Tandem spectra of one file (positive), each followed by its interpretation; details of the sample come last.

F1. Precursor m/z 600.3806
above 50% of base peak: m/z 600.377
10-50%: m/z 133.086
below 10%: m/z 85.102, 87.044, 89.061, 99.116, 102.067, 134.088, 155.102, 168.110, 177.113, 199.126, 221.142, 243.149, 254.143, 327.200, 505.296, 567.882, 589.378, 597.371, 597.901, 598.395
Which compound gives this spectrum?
By mass alone: 133.086 C6H13O3+, 99.116 C7H15+, 87.044 C4H7O2+, 85.102 C6H13+. Possible markers: 133.086 (polyethylene glycol unit). It comes off at 359 s.

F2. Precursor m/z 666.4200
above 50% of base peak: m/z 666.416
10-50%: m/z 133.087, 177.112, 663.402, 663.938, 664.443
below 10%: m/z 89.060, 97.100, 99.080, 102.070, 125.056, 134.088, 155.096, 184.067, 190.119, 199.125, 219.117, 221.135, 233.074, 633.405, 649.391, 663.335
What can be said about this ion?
Precursor loses NH3 to 649.391. By mass alone: 97.100 C7H13+. It comes off at 357 s.

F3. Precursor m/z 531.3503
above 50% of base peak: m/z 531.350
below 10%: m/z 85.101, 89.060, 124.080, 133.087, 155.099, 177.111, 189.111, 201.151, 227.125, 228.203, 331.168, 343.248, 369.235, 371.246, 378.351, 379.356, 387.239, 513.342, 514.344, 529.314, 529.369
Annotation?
Best ion formula, uncertain: C26H52NaO9+. This ion alone may not settle the call. It comes off at 366 s.

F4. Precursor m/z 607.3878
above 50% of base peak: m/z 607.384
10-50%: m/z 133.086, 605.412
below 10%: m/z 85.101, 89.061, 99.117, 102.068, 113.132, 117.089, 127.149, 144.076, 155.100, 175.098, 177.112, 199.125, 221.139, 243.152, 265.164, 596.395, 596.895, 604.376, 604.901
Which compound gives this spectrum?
By mass alone: 144.076 C5H10N3O2+, 133.086 C6H13O3+, 113.132 C8H17+, 99.117 C7H15+, 85.101 C6H13+. Possible markers: 133.086 (polyethylene glycol unit). It comes off at 374 s.

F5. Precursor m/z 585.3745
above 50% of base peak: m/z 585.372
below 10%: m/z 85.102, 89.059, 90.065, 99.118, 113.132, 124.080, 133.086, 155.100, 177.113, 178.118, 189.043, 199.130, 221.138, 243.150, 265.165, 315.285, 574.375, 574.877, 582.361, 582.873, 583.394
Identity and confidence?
By mass alone: 133.086 C6H13O3+, 113.132 C8H17+, 89.059 C4H9O2+. Possible markers: 133.086 (polyethylene glycol unit), 89.059 (polyethylene glycol unit). It comes off at 372 s.

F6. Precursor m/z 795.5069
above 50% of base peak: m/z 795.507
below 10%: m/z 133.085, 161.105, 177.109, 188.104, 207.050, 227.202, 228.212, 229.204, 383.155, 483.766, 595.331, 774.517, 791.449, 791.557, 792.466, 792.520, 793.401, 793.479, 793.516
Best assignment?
The ion is C38H76NaO15+. This ion alone may not settle the call. It comes off at 364 s.

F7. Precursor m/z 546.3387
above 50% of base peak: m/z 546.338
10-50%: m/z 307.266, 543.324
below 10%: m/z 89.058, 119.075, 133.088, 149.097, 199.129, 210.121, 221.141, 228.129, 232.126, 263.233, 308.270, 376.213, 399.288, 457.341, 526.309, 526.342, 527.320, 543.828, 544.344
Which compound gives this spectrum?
No annotation. It comes off at 354 s.

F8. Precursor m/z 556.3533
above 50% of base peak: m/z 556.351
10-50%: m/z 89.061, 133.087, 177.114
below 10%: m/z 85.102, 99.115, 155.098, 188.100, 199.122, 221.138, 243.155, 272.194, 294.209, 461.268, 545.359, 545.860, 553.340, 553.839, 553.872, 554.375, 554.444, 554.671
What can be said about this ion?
Unassigned. It comes off at 359 s.

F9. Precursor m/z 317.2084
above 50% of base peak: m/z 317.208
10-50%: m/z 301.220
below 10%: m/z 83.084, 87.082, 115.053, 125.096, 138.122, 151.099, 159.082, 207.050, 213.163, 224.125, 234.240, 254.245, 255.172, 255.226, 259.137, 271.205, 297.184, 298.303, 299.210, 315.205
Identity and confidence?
Best ion formula, uncertain: C18H30NaO3+. A better scan would help confirm this. It comes off at 351 s.

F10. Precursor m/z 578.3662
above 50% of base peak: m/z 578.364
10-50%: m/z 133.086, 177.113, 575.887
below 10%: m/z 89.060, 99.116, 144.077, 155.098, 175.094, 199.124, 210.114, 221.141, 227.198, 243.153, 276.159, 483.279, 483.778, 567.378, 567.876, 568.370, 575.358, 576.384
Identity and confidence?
By mass alone: 133.086 C6H13O3+, 99.116 C7H15+, 89.060 C4H9O2+. Possible markers: 133.086 (polyethylene glycol unit), 89.060 (polyethylene glycol unit). It comes off at 360 s.

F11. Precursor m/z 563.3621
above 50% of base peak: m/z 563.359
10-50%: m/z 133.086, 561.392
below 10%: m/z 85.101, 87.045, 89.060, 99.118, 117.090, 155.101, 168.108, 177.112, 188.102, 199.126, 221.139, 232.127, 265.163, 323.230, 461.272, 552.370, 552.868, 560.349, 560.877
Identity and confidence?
By mass alone: 133.086 C6H13O3+, 89.060 C4H9O2+, 85.101 C6H13+. Possible markers: 133.086 (polyethylene glycol unit), 89.060 (polyethylene glycol unit). It comes off at 374 s.

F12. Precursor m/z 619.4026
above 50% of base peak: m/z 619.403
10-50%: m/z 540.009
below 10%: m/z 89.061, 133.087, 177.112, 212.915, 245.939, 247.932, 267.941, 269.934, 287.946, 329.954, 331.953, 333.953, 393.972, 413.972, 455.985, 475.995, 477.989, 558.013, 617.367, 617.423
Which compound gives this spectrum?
Best ion formula, uncertain: C30H60NaO11+. A better scan would help confirm this. It comes off at 365 s.

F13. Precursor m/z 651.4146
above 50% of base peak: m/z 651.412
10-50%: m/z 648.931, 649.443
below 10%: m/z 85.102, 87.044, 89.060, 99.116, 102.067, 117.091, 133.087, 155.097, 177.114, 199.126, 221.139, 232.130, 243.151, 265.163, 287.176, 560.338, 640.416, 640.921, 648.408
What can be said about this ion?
By mass alone: 117.091 C6H13O2+, 99.116 C7H15+, 89.060 C4H9O2+, 87.044 C4H7O2+. Possible markers: 89.060 (polyethylene glycol unit). It comes off at 371 s.

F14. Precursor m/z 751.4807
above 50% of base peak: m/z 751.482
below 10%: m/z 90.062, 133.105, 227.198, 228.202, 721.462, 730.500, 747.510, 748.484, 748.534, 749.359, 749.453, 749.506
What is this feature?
Best ion formula, uncertain: C36H72NaO14+. A better scan would help confirm this. It comes off at 364 s.

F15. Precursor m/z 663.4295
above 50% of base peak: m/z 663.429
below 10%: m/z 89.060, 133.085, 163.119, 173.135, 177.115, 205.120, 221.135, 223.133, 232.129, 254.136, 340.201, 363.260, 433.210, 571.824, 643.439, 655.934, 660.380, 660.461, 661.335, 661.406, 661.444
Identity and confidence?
The ion is C32H64NaO12+. This ion alone may not settle the call. It comes off at 365 s.

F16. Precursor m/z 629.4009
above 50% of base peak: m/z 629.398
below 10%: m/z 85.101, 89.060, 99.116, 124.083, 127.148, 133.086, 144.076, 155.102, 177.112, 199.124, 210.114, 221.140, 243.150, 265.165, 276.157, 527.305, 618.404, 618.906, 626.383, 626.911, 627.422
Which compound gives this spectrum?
By mass alone: 133.086 C6H13O3+, 127.148 C9H19+, 99.116 C7H15+, 85.101 C6H13+. Possible markers: 133.086 (polyethylene glycol unit). It comes off at 371 s.

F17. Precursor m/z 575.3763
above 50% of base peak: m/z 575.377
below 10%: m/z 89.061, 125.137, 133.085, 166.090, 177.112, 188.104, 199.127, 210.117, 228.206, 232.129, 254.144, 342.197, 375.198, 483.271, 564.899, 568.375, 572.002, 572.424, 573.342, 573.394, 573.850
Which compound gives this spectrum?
Best ion formula, uncertain: C28H56NaO10+. A better scan would help confirm this. It comes off at 366 s.

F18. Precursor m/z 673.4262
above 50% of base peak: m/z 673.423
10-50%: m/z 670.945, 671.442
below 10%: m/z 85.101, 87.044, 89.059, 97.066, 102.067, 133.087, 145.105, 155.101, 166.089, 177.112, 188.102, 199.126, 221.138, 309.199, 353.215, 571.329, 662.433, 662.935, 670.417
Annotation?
By mass alone: 89.059 C4H9O2+, 87.044 C4H7O2+, 85.101 C6H13+. Possible markers: 89.059 (polyethylene glycol unit). It comes off at 370 s.

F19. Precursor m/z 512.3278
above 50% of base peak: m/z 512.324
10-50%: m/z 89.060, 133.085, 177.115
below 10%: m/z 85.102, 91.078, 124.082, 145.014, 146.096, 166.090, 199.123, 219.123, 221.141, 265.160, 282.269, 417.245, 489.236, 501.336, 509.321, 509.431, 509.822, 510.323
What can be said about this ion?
By mass alone: 146.096 C10H12N+, 89.060 C4H9O2+, 85.102 C6H13+. Possible markers: 89.060 (polyethylene glycol unit). It comes off at 361 s.

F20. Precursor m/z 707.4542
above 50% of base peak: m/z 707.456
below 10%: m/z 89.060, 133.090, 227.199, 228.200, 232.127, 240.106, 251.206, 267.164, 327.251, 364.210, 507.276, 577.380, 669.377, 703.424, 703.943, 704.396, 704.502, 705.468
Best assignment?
Best ion formula, uncertain: C34H68NaO13+. A better scan would help confirm this. It comes off at 365 s.

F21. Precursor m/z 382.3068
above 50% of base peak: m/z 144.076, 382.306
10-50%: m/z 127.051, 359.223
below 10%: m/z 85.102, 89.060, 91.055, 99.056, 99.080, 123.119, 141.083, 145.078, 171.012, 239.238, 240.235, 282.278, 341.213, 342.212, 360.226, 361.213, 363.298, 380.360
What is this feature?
Best ion formula, uncertain: C21H40N3O3+. A better scan would help confirm this. It comes off at 357 s.
Peak formulas, by exact mass: 127.051: C5H7N2O2+ | 144.076: C5H10N3O2+ | 382.306: precursor

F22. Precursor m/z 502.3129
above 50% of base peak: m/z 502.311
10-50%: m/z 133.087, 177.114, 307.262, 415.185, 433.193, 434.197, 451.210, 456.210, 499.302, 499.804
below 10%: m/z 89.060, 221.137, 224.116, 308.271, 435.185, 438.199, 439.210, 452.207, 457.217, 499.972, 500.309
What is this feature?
Best ion formula, uncertain: C27H45NNaO6+. A better scan would help confirm this. It comes off at 354 s.
